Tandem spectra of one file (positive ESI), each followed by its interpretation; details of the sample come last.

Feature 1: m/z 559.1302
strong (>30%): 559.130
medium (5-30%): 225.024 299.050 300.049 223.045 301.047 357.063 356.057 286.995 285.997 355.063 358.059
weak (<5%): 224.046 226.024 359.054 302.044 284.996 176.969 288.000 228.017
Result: Ion formula probably C26H25ClN6NaO3S+. This scan alone may not settle the call. Confidence 0.69. Retention time: 373 s.
Candidates for C26H25ClN6O3S [M+Na]+, with the chance of each: N#CCCN(C1CCCC1)S(=O)(=O)c1ccc(Nc2ncc3c(n2)-c2ccc(Cl)cc2NC(=O)C3)cc1 0.08 | [C-]#[N+]CCN(C1CCCC1)S(=O)(=O)c1ccc(Nc2ncc3c(n2)-c2ccc(Cl)cc2NC(=O)C3)cc1 0.03 | something else 0.89

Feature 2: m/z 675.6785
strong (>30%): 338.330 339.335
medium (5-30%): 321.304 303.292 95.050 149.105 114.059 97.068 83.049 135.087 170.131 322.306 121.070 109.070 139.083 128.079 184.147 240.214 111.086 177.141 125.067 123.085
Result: Low-mass fragments fit 83.049 C5H7O+. Retention time: 408 s.

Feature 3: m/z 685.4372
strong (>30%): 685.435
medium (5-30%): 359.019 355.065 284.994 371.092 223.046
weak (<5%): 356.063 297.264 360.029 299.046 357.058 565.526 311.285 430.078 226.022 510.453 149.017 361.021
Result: The ion is C42H63NaO4P+. This ion alone may not settle the call. Retention time: 417 s.

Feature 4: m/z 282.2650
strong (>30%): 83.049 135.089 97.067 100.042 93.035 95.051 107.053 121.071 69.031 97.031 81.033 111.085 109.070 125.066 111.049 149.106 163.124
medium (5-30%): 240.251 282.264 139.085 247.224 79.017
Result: Unassigned. Retention time: 358 s.

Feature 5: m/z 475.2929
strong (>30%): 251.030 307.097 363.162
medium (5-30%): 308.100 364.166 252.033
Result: Ion formula probably C26H35N8O+. This ion alone may not settle the call. Much of the strong signal is not assigned to this ion. Retention time: 342 s.

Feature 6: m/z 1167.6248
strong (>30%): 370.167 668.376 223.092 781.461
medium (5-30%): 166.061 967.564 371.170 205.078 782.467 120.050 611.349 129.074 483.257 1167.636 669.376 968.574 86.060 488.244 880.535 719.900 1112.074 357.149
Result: Low-mass fragments fit 166.061 C7H8N3O2+, 86.060 C4H8NO+. Retention time: 328 s.

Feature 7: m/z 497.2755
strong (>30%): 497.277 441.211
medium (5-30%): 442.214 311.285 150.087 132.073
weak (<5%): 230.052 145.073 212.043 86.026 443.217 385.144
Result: Ion formula probably C26H34N8NaO+. This scan alone may not settle the call. Confidence 0.78. Retention time: 342 s.
Peak formulas, by exact mass: m/z 497.277 C26H34N8NaO+ precursor | m/z 441.211 C22H26N8NaO+ | m/z 145.073 C7H10N2Na+

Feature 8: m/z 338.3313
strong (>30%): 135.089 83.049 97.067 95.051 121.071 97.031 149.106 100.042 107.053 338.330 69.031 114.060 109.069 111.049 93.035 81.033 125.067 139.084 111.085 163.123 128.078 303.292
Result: Low-mass fragments fit 83.049 C5H7O+, 81.033 C5H5O+. Retention time: 407 s.

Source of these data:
Source: Staphylococcus sp.
Instrument: impact HD
Preparation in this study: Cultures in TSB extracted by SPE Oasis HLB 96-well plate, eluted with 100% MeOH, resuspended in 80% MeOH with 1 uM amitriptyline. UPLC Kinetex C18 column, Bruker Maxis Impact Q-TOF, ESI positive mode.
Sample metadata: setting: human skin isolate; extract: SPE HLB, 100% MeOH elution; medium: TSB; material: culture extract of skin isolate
Dataset: Human Skin Microbiome Isolates
Keywords: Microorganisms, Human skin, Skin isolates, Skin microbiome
